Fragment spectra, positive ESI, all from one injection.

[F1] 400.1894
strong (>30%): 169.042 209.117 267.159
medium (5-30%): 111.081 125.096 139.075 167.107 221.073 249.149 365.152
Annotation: Candidate ion formulas, none certain: C20H31ClNO5+ 0.11. Losses from the precursor: H2O + NH3 to 365.152. Small ions: 167.107 C10H15O2+, 139.075 C8H11O2+, 111.081 C7H11O+. Elutes at 10.5 min.

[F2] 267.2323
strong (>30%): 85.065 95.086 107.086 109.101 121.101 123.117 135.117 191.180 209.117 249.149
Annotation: C17H31O2+; most likely C17H30O2 as [M+H]+. No structure assigned. Confidence 0.74. Elutes at 10.5 min.
Peaks: m/z 191.180 C14H23+ | m/z 135.117 C10H15+ | m/z 123.117 C9H15+ | m/z 109.101 C8H13+ | m/z 107.086 C8H11+ | m/z 95.086 C7H11+ | m/z 85.065 C5H9O+

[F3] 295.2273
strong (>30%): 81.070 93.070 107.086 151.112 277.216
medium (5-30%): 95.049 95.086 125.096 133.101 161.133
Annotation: Tentatively the lipid FA 18:3;O (C18H30O3, [M+H]+). Confidence 0.54. Elutes at 10.5 min.
Peaks: m/z 277.216 C18H29O2+ | m/z 161.133 C12H17+ | m/z 151.112 C10H15O+ | m/z 107.086 C8H11+ | m/z 95.086 C7H11+ | m/z 95.049 C6H7O+ | m/z 93.070 C7H9+ | m/z 81.070 C6H9+

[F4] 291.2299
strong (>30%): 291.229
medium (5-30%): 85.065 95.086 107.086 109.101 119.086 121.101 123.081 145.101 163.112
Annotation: Composition C17H32NaO2+; not identified further. Another ion of the same compound would help confirm this. Confidence 0.93. Elutes at 10.6 min.
Peaks: m/z 291.229 C17H32NaO2+ precursor | m/z 119.086 C9H11+ | m/z 109.101 C8H13+ | m/z 107.086 C8H11+ | m/z 95.086 C7H11+ | m/z 85.065 C5H9O+

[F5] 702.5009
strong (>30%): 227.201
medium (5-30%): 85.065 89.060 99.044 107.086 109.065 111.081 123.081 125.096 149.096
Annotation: Candidate ion formulas, none certain: C34H72NO13+ 0.30. Small ions: 111.081 C7H11O+, 109.065 C7H9O+, 107.086 C8H11+, 99.044 C5H7O2+, 89.060 C4H9O2+, 85.065 C5H9O+. Elutes at 10.6 min.

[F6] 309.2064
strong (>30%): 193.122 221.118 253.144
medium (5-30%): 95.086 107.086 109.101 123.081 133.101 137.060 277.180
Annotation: C18H29O4+; most likely C18H28O4 as [M+H]+. No structure assigned. Confidence 0.83. Elutes at 10.6 min.
Peaks: m/z 277.180 C17H25O3+ | m/z 253.144 C14H21O4+ | m/z 221.118 C13H17O3+ | m/z 193.122 C12H17O2+ | m/z 137.060 C8H9O2+ | m/z 109.101 C8H13+ | m/z 107.086 C8H11+ | m/z 95.086 C7H11+

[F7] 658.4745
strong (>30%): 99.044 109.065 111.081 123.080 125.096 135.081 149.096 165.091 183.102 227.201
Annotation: C32H68NO12+; most likely C32H64O12 as [M+NH4]+. No structure assigned. This scan alone may not settle the call. Confidence 0.91. Elutes at 10.6 min.
Peaks: m/z 227.201 C14H27O2+ | m/z 183.102 C10H15O3+ | m/z 111.081 C7H11O+ | m/z 109.065 C7H9O+ | m/z 99.044 C5H7O2+
Structure candidates for C32H64O12 [M+NH4]+, most likely first: CCCCCCCCCCCC(=O)OCCOCCOCCOCCOCCOCCOCCOCCOCCOCCO, p=0.29 | not listed, p=0.71

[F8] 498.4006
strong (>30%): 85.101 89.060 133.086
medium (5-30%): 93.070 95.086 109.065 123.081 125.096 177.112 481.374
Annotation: [M+NH4]+ of C25H52O8; a weak lead is CCCCCCCCCCCOCCOCCOCCOCCOCCOCCOCCO or something close to it. Class: Organooxygen compounds. Confidence 0.50. Elutes at 10.6 min.
Peaks: m/z 481.374 C25H53O8+ | m/z 177.112 C8H17O4+ | m/z 109.065 C7H9O+ | m/z 95.086 C7H11+ | m/z 93.070 C7H9+ | m/z 89.060 C4H9O2+ | m/z 85.101 C6H13+
Structure candidates for C25H52O8 [M+NH4]+, most likely first: CCCCCCCCCCCOCCOCCOCCOCCOCCOCCOCCO, p=0.30 | not listed, p=0.70

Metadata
Acquired on: Q Exactive
Sample: run type: blank
Data set: DOM - Patagonia Fjord
MassIVE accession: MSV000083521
